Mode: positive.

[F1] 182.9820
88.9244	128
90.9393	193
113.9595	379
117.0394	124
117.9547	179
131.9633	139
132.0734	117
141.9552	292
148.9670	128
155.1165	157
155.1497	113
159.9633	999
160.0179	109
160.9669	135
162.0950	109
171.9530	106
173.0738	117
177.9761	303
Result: Reads as inorganic or metal-containing ion. A better scan would help confirm this. Eluted at 2.0 min.

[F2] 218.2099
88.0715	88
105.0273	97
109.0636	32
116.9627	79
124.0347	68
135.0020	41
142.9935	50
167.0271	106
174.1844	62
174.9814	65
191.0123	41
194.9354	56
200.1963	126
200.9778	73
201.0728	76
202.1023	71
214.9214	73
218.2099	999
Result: Ion formula probably C12H28NO2+. A better scan would help confirm this. Eluted at 2.7 min.

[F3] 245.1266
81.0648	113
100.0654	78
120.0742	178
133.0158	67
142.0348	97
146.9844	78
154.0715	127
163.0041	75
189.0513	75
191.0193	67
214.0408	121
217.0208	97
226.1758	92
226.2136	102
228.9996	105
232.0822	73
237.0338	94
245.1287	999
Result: Ion formula probably C14H17N2O2+. A better scan would help confirm this. Eluted at 3.1 min.

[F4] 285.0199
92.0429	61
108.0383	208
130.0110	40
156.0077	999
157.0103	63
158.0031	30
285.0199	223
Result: [M+H]+ of C10H9ClN4O2S; best candidate, uncertain: Sulfachloropyridazine, Nc1ccc(S(=O)(=O)Nc2ccc(Cl)nn2)cc1. Eluted at 2.5 min.
Ranked candidates for C10H9ClN4O2S [M+H]+: 65% Sulfachloropyridazine, Nc1ccc(S(=O)(=O)Nc2ccc(Cl)nn2)cc1; 35% not listed

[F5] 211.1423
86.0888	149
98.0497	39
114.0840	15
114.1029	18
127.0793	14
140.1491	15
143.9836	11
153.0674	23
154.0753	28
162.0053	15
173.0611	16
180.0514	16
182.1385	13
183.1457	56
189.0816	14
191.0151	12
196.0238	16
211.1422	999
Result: Ion formula probably C11H19N2O2+. A better scan would help confirm this. Eluted at 4.7 min.

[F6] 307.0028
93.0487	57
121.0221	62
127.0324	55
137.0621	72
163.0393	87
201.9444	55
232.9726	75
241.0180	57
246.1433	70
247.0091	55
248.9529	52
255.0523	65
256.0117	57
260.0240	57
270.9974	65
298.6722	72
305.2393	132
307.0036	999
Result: Ion formula C10H9ClN4NaO2S+; adduct and structure open. Another ion of the same compound would help confirm this. Eluted at 2.5 min.

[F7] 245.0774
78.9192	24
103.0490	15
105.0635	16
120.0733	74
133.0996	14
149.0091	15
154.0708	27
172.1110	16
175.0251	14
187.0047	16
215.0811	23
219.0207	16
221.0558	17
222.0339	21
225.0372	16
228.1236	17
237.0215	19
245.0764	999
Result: Ion formula probably C12H14NaO4+. A better scan would help confirm this. Eluted at 3.5 min.

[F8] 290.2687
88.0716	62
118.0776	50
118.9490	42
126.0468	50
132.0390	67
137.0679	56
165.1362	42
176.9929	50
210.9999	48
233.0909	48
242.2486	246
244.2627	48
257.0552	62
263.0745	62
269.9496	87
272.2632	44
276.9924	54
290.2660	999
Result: Ion formula probably C16H36NO3+. Eluted at 3.4 min.

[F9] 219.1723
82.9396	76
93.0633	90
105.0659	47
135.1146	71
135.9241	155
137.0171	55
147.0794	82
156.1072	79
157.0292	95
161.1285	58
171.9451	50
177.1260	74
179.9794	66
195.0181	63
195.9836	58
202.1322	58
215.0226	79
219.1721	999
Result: Ion formula probably C15H23O+. A better scan would help confirm this. Eluted at 4.9 min.

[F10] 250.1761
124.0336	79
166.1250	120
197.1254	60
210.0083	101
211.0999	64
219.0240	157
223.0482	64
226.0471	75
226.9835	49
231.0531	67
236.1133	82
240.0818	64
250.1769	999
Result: Ion formula probably C13H25NNaO2+. Another ion of the same compound would help confirm this. Eluted at 3.4 min.

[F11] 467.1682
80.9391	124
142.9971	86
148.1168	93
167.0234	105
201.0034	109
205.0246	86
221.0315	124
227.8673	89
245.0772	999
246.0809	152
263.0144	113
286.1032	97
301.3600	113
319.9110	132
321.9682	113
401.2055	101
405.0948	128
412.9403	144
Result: Ion formula probably C24H28NaO8+. A better scan would help confirm this. Eluted at 3.5 min.
Peaks: m/z 263.0144 C10H8NaO7+; m/z 245.0772 C12H14NaO4+; m/z 201.0034 C7H5O7+; m/z 142.9971 C5H3O5+

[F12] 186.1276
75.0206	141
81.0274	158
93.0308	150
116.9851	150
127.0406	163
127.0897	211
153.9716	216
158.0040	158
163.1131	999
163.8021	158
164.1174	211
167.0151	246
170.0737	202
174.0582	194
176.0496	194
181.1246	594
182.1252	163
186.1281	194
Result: No annotation. Eluted at 2.8 min.

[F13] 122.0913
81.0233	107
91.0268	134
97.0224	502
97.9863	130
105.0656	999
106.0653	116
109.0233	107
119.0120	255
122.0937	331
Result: Losses from the precursor: NH3 to 105.0656. Eluted at 4.3 min.

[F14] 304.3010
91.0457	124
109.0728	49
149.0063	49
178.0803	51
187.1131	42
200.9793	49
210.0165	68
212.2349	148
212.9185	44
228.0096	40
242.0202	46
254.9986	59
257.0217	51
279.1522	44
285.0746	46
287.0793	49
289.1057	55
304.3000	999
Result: Ion formula probably C21H38N+. Eluted at 4.3 min.

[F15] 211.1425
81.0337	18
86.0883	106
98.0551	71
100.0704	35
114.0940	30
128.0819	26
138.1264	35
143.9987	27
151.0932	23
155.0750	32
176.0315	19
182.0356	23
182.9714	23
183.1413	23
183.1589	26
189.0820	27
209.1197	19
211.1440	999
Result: Ion formula C11H19N2O2+; adduct and structure open. A better scan would help confirm this. Eluted at 3.8 min.

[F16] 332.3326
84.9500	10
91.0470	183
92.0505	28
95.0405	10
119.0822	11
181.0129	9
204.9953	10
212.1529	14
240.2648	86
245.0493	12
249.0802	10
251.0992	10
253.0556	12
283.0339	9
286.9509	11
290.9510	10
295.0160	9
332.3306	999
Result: Ion formula C23H42N+; adduct and structure open. A better scan would help confirm this. Eluted at 4.8 min.

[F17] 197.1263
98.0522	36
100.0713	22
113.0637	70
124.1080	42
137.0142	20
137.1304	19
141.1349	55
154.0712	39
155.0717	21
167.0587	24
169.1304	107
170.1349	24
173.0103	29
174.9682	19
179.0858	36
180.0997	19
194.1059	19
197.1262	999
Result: Losses from the precursor: NH3 to 180.0997, CO to 169.1304. Eluted at 2.8 min.

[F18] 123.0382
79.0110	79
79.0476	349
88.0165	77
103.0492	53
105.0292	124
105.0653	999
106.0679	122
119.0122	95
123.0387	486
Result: Losses from the precursor: CO2 to 79.0476. Eluted at 2.7 min.

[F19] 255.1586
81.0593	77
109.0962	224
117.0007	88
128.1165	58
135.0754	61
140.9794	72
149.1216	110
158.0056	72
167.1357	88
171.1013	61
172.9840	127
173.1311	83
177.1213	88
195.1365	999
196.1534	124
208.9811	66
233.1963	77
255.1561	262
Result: Ion formula probably C14H23O4+. Eluted at 3.4 min.
Peaks: m/z 255.1561 precursor; m/z 195.1365 C12H19O2+; m/z 173.1311 C13H17+; m/z 171.1013 C9H15O3+

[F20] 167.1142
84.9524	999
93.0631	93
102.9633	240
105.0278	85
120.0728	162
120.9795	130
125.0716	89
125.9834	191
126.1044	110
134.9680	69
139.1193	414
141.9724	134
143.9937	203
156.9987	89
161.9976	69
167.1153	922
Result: Losses from the precursor: CO to 139.1193. Eluted at 2.8 min.

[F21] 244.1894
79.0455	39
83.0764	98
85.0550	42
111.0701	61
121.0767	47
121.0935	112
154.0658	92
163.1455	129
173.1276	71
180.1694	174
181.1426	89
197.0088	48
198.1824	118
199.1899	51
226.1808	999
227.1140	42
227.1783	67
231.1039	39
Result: Tentatively N-Undecanoylglycine, CCCCCCCCCCC(=O)NCC(=O)O or a related isomer (C13H25NO3, [M+H]+). Eluted at 3.1 min.
Ranked candidates for C13H25NO3 [M+H]+: 43% N-Undecanoylglycine, CCCCCCCCCCC(=O)NCC(=O)O; 57% not listed
Peaks: m/z 226.1808 C13H24NO2+

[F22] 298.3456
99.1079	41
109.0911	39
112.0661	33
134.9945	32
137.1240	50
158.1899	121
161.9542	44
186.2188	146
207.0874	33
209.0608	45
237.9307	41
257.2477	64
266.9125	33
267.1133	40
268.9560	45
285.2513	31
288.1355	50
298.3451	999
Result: Ion formula probably C20H44N+. A better scan would help confirm this. Eluted at 4.6 min.

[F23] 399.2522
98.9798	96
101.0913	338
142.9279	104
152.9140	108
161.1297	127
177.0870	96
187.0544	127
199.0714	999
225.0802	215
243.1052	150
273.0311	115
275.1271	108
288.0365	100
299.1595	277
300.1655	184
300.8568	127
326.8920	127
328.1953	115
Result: [M+H]+ of C18H39O7P; best candidate, uncertain: Tri(butoxyethyl)phosphate, CCCCOCCOP(=O)(OCCOCCCC)OCCOCCCC. Eluted at 4.9 min.

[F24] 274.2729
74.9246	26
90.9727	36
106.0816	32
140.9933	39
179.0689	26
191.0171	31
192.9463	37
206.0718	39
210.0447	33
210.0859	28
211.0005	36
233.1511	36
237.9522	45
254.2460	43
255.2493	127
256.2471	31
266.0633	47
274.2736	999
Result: Ion formula probably C16H36NO2+. A better scan would help confirm this. Eluted at 3.5 min.

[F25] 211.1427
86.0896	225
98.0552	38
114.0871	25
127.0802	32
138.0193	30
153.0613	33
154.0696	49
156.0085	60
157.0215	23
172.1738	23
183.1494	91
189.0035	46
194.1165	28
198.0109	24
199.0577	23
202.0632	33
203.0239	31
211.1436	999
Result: Ion formula C11H19N2O2+; adduct and structure open. A better scan would help confirm this. Eluted at 2.5 min.

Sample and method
Instrument: maXis
Study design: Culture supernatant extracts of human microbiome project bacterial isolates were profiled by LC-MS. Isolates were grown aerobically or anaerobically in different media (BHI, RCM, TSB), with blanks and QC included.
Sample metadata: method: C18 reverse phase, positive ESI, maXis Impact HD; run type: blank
Data set: HMP cultures full set
